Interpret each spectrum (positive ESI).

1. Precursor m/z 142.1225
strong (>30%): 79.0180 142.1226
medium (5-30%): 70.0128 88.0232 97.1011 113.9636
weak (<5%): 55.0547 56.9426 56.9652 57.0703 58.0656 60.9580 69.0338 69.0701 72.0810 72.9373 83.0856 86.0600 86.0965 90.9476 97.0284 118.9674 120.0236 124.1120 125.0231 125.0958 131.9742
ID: Ion formula C8H16NO+; adduct and structure open. A better scan would help confirm this. Retention 144 s.

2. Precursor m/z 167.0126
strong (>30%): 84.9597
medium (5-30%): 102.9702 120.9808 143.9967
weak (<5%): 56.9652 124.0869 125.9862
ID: Probably not a sample metabolite as such: calcium adduct ion, CaC5H7N2O2+. (p = 0.89). Retention 170 s.

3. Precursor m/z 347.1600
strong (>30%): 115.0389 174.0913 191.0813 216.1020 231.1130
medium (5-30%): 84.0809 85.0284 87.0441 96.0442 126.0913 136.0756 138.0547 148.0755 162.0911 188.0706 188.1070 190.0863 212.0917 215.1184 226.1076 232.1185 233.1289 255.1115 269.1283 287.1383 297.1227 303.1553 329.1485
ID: Ion formula probably C18H23N2O5+. (p = 0.75). Retention 169 s.
Peak assignments: 84.0809 = C5H10N+; 85.0284 = C4H5O2+; 87.0441 = C4H7O2+; 96.0442 = C5H6NO+; 115.0389 = C5H7O3+; 126.0913 = C7H12NO+; 136.0756 = C8H10NO+; 138.0547 = C7H8NO2+; 148.0755 = C9H10NO+ loss of C9H13NO4; 162.0911 = C10H12NO+ loss of C8H11NO4; 174.0913 = C11H12NO+ loss of C7H11NO4; 188.0706 = C11H10NO2+ loss of C7H13NO3; 188.1070 = C12H14NO+ loss of C6H9NO4; 190.0863 = C11H12NO2+ loss of C7H11NO3; 191.0813 = C10H11N2O2+ loss of C8H12O3; 212.0917 = C10H14NO4+ loss of C8H9NO; 215.1184 = C13H15N2O+ loss of C5H8O4; 216.1020 = C13H14NO2+ loss of C5H9NO3; 226.1076 = C11H16NO4+ loss of C7H7NO; 231.1130 = C13H15N2O2+ loss of C5H8O3; 233.1289 = C13H17N2O2+ loss of C5H6O3; 255.1115 = C15H15N2O2+ loss of C3H8O3; 269.1283 = C16H17N2O2+ loss of C2H6O3; 287.1383 = C16H19N2O3+ loss of C2H4O2; 297.1227 = C17H17N2O3+ loss of CH6O2; 329.1485 = C18H21N2O4+ loss of H2O

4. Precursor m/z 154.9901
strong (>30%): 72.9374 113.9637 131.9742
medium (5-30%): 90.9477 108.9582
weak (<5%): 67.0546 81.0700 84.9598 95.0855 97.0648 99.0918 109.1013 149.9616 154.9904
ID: Reads as inorganic or metal-containing ion. (p = 0.80). Retention 166 s.

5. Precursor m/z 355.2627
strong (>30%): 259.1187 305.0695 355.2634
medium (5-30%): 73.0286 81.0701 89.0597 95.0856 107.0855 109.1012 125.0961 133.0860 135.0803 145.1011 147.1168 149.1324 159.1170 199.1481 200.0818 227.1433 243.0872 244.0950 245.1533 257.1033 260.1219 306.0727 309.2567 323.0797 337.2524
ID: Ion formula probably C24H35O2+. Much of the strong signal is not assigned to this ion. Retention 175 s.

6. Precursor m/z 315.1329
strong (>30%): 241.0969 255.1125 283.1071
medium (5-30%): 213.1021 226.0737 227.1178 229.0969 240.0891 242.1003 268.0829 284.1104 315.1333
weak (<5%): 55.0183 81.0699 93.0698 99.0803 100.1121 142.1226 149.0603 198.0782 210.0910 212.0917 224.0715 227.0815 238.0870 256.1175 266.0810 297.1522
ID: Ion C17H19N2O4+, likely [M+H]+ of C17H18N2O4; structure open. (p = 0.79). Retention 172 s.
Peak assignments: 55.0183 = C3H3O+; 210.0910 = C14H12NO+ loss of C3H7NO3; 213.1021 = C13H13N2O+ loss of C4H6O3; 226.0737 = C13H10N2O2+•; 227.1178 = C14H15N2O+ loss of C3H4O3; 229.0969 = C13H13N2O2+ loss of C4H6O2; 240.0891 = C14H12N2O2+•; 241.0969 = C14H13N2O2+ loss of C3H6O2; 255.1125 = C15H15N2O2+ loss of C2H4O2; 283.1071 = C16H15N2O3+ loss of CH4O; 315.1333 = precursor

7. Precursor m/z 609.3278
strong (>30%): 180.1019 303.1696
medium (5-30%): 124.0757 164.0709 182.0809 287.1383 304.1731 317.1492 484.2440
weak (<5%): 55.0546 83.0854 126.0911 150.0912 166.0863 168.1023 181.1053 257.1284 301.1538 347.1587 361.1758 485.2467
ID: Ion C33H45N4O7+, likely [M+H]+ of C33H44N4O7; structure open. Likely class: Tetrapyrroles and derivatives. (p = 0.87). Retention 177 s.
Peak assignments: 124.0757 = C7H10NO+; 164.0709 = C9H10NO2+; 180.1019 = C10H14NO2+; 182.0809 = C9H12NO3+; 287.1383 = C16H19N2O3+; 303.1696 = C17H23N2O3+; 317.1492 = C17H21N2O4+; 484.2440 = C26H34N3O6+ loss of C7H11NO
Ranked candidates for C33H44N4O7 [M+H]+: CCC1=C(C)C(Cc2[nH]c(Cc3[nH]c(CC4NC(=O)C(C)=C4CCO)c(C)c3CCC(=O)O)c(CCC(=O)O)c2C)NC1=O (30%); CC=C1C(=O)NC(Cc2[nH]c(Cc3[nH]c(=CC4NC(=O)C(C)C4CC)c(=CO)c3CCC(=O)O)c(CCC(=O)O)c2C)C1C (4%); CCC1C(=O)NC(Cc2[nH]c(Cc3[nH]c(C=C4NC(=O)C(C)C4CC)c(C)c3CCC(=O)O)c(CCC(=O)O)c2C)C1=CO (4%); not listed (62%)

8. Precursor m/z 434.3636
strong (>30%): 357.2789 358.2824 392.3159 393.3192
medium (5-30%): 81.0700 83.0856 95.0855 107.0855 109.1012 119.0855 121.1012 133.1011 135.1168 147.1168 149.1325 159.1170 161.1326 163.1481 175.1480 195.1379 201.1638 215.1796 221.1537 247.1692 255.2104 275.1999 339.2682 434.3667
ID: Ion formula probably C27H48NO3+. (p = 0.84). Retention 167 s.
Peak assignments: 81.0700 = C6H9+; 83.0856 = C6H11+; 95.0855 = C7H11+; 107.0855 = C8H11+; 109.1012 = C8H13+; 119.0855 = C9H11+; 121.1012 = C9H13+; 133.1011 = C10H13+; 135.1168 = C10H15+; 147.1168 = C11H15+; 149.1325 = C11H17+; 159.1170 = C12H15+; 161.1326 = C12H17+; 163.1481 = C12H19+; 175.1480 = C13H19+; 195.1379 = C12H19O2+; 201.1638 = C15H21+; 215.1796 = C16H23+; 221.1537 = C14H21O2+; 247.1692 = C16H23O2+ loss of C11H25NO; 275.1999 = C18H27O2+ loss of C9H21NO; 339.2682 = C24H35O+ loss of C3H13NO2; 357.2789 = C24H37O2+ loss of C3H11NO; 392.3159 = C24H42NO3+ loss of C3H6; 434.3667 = precursor
Ranked candidates: Calcitriol, C=C1C(=CC=C2CCCC3(C)C2CCC3C(C)CCCC(C)(C)O)CC(O)CC1O as [M+NH4]+ (30%); Secalciferol, C=C1CCC(O)CC1=CC=C1CCCC2(C)C1CCC2C(C)CCC(O)C(C)(C)O as [M+NH4]+ (12%); Tacalcitol, C=C1C(=CC=C2CCCC3(C)C2CCC3C(C)CCC(O)C(C)C)CC(O)CC1O as [M+NH4]+ (4%); CC(C)NC1CCC2(C)C(C1)CC(O)C1C2CCC2(C)C(C(C)CCC(=O)O)CCC12 as [M+H]+ (3%); not listed (51%)

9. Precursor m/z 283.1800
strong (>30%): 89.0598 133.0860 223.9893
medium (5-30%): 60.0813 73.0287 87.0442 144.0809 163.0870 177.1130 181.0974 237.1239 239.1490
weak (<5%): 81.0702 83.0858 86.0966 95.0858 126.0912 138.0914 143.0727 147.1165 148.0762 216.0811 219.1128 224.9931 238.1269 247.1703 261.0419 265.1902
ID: By mass alone: 144.0809 C10H10N+, 89.0598 C4H9O2+, 73.0287 C3H5O2+, 60.0813 C3H10N+. Possible markers: 89.0598 (polyethylene glycol unit). Retention 139 s.

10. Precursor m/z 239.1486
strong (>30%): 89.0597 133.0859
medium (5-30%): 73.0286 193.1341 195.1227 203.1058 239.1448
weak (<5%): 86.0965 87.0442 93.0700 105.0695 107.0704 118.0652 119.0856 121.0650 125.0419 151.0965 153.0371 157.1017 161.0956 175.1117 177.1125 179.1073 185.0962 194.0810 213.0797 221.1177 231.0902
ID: Likely pentaethylene glycol, OCCOCCOCCOCCOCCO (C10H22O6, [M+H]+). Likely class: Organooxygen compounds. (p = 0.85). Retention 142 s.
Peak assignments: 73.0286 = C3H5O2+ loss of C7H18O4; 89.0597 = C4H9O2+ (*CCOCCO); 133.0859 = C6H13O3+ (*CCOCCOCCO); 177.1125 = C8H17O4+ (*CCOCCOCCOCCO); 195.1227 = C8H19O5+ loss of C2H4O
Ranked candidates for C10H22O6 [M+H]+: pentaethylene glycol, OCCOCCOCCOCCOCCO (85%); not listed (15%)

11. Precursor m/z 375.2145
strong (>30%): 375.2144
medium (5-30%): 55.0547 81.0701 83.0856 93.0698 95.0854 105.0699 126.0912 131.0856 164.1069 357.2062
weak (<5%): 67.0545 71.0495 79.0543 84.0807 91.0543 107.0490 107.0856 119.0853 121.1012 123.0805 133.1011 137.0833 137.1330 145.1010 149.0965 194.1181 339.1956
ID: By mass alone: 149.0965 C10H13O+, 145.1010 C11H13+, 137.1330 C10H17+, 133.1011 C10H13+, 131.0856 C10H11+, 121.1012 C9H13+, 119.0853 C9H11+, 107.0856 C8H11+, 105.0699 C8H9+, 95.0854 C7H11+, 93.0698 C7H9+, 91.0543 C7H7+, 84.0807 C5H10N+, 83.0856 C6H11+, 81.0701 C6H9+, 79.0543 C6H7+, 71.0495 C4H7O+, 67.0545 C5H7+, 55.0547 C4H7+. Formula candidates: C21H28N4NaO+ 0.09. Retention 177 s.

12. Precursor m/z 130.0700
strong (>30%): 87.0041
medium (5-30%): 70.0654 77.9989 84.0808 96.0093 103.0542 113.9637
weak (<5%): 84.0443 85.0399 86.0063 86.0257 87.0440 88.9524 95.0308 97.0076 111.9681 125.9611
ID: By mass alone: 84.0808 C5H10N+, 70.0654 C4H8N+. Possible markers: 84.0808 (lysine or pipecolate immonium). Retention 139 s.

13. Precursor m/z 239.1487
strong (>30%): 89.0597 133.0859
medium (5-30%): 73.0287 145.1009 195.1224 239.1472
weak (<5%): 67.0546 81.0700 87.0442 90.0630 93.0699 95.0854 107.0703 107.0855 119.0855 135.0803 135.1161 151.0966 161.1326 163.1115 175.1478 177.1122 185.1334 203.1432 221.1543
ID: Likely pentaethylene glycol, OCCOCCOCCOCCOCCO (C10H22O6, [M+H]+). Likely class: Organooxygen compounds. (p = 0.86). Retention 165 s.
Peak assignments: 73.0287 = C3H5O2+ loss of C7H18O4; 89.0597 = C4H9O2+ (*CCOCCO); 133.0859 = C6H13O3+ (*CCOCCOCCO); 195.1224 = C8H19O5+ loss of C2H4O; 239.1472 = precursor
Ranked candidates for C10H22O6 [M+H]+: pentaethylene glycol, OCCOCCOCCOCCOCCO (86%); not listed (14%)

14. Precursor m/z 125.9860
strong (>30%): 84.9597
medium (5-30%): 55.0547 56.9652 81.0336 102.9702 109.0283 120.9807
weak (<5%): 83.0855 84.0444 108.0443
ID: Probably not a sample metabolite as such: calcium adduct ion, CaC3H4NO2+. (p = 0.65). Retention 172 s.

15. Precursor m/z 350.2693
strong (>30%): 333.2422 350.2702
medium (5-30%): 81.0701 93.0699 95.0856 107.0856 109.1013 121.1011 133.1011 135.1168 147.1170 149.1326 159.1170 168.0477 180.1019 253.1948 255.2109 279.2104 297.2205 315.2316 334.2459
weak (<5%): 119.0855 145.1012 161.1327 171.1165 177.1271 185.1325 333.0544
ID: [M+NH4]+ of C21H32O3; a weak lead is Alfaxalone, CC(=O)C1CCC2C3CCC4CC(O)CCC4(C)C3C(=O)CC12C or something close to it. (p = 0.56). Retention 138 s.
Peak assignments: 81.0701 = C6H9+; 93.0699 = C7H9+; 95.0856 = C7H11+; 107.0856 = C8H11+; 109.1013 = C8H13+; 119.0855 = C9H11+; 121.1011 = C9H13+; 133.1011 = C10H13+; 135.1168 = C10H15+; 145.1012 = C11H13+; 147.1170 = C11H15+; 149.1326 = C11H17+; 159.1170 = C12H15+ loss of C9H21NO3; 161.1327 = C12H17+ loss of C9H19NO3; 177.1271 = C12H17O+ loss of C9H19NO2; 180.1019 = C10H14NO2+ loss of C11H22O; 185.1325 = C14H17+ loss of C7H19NO3; 253.1948 = C19H25+ loss of C2H11NO3; 255.2109 = C19H27+ loss of C2H9NO3; 279.2104 = C21H27+ loss of H9NO3; 297.2205 = C21H29O+ loss of 2 H2O + NH3; 315.2316 = C21H31O2+ loss of H2O + NH3; 333.2422 = C21H33O3+ loss of NH3; 350.2702 = precursor
Ranked candidates for C21H32O3 [M+NH4]+: Alfaxalone, CC(=O)C1CCC2C3CCC4CC(O)CCC4(C)C3C(=O)CC12C (27%); CC(=O)C1CCC2C3CCC4CC(O)CCC4(C)C3C3OC3C12C (9%); 17-Hydroxypregnane-3,20-dione, CC(=O)C1(O)CCC2C3CCC4CC(=O)CCC4(C)C3CCC21C (7%); CC(=O)C12OC1CC1C3CCC4CC(O)CCC4(C)C3CCC12C (4%); not listed (53%)

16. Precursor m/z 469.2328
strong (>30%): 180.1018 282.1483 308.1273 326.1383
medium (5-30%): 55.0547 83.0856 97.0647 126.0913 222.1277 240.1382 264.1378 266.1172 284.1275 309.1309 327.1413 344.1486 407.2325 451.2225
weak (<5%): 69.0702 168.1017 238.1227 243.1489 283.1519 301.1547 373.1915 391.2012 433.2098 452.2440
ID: Ion formula probably C26H33N2O6+. (p = 0.70). Retention 177 s.
Peak assignments: 55.0547 = C4H7+; 83.0856 = C6H11+; 97.0647 = C6H9O+; 126.0913 = C7H12NO+; 180.1018 = C10H14NO2+; 222.1277 = C16H16N+; 240.1382 = C16H18NO+; 243.1489 = C15H19N2O+; 264.1378 = C18H18NO+; 266.1172 = C17H16NO2+; 282.1483 = C18H20NO2+ loss of C8H13NO4; 284.1275 = C17H18NO3+ loss of C9H15NO3; 301.1547 = C17H21N2O3+ loss of C9H12O3; 308.1273 = C19H18NO3+ loss of C7H15NO3; 326.1383 = C19H20NO4+ loss of C7H13NO2; 344.1486 = C19H22NO5+ loss of C7H11NO; 373.1915 = C24H25N2O2+ loss of C2H8O4; 407.2325 = C25H31N2O3+ loss of CH2O3; 451.2225 = C26H31N2O5+ loss of H2O

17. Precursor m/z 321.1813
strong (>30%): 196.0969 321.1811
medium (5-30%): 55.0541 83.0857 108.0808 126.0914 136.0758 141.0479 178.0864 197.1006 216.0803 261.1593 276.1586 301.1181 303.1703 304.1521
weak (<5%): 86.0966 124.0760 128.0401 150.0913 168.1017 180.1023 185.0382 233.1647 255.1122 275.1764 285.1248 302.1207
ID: Ion formula probably C17H25N2O4+. (p = 0.81). Retention 135 s.
Peak assignments: 55.0541 = C4H7+; 83.0857 = C6H11+; 108.0808 = C7H10N+; 126.0914 = C7H12NO+ loss of C10H13NO3; 136.0758 = C8H10NO+ loss of C9H15NO3; 178.0864 = C10H12NO2+ loss of C7H13NO2; 196.0969 = C10H14NO3+ loss of C7H11NO; 261.1593 = C15H21N2O2+ loss of C2H4O2; 276.1586 = C16H22NO3+ loss of CH3NO; 303.1703 = C17H23N2O3+ loss of H2O; 321.1811 = precursor

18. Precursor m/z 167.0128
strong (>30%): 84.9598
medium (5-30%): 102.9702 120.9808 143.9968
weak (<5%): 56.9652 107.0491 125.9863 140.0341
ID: Reads as inorganic or metal-containing ion. (p = 0.80). Retention 134 s.

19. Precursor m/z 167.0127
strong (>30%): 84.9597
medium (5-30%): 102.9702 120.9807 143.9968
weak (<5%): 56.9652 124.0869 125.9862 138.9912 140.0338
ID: Reads as inorganic or metal-containing ion. (p = 0.80). Retention 148 s.

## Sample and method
Source given for the study: environmental samples
MS platform: Q Exactive
Preparation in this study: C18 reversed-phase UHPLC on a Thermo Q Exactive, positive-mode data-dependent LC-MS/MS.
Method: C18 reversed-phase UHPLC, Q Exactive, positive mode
Dataset: EMP 500 Metabolomics
